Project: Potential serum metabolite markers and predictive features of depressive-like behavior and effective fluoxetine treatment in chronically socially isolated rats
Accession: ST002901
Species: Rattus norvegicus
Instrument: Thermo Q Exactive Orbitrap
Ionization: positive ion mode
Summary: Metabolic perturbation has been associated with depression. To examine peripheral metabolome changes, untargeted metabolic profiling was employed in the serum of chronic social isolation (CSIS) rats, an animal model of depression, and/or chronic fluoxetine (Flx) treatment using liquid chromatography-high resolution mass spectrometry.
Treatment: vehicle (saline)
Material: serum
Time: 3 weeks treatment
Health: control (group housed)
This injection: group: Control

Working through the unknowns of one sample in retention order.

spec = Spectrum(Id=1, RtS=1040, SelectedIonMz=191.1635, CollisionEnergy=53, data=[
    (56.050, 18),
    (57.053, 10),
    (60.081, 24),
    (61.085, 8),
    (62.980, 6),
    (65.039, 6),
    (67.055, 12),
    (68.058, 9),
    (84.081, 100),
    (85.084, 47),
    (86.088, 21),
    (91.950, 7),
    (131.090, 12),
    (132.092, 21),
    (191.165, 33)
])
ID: Precursor loses C3H9N to 132.092.

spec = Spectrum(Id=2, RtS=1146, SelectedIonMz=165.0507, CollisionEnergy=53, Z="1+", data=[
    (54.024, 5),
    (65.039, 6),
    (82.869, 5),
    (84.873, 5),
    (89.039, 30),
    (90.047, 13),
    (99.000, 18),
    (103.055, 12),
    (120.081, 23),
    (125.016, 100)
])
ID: Unknown. The spectrum may be mixed.

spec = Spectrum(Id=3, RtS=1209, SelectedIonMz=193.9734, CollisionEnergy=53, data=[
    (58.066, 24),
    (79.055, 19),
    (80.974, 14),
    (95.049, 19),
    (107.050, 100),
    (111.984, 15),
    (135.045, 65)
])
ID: Unassigned. The spectrum may be mixed.

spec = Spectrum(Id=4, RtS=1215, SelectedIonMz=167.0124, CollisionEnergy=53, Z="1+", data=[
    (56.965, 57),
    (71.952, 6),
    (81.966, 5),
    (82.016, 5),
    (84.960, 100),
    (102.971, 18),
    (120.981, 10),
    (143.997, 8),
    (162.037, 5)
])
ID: Likely calcium adduct ion: CaC5H7N2O2+. Estimated probability 0.75.

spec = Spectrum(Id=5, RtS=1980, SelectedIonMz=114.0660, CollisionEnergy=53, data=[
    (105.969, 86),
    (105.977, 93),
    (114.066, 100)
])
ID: Tentative composition C4H8N3O+. A better scan would help confirm this. The spectrum may be mixed.
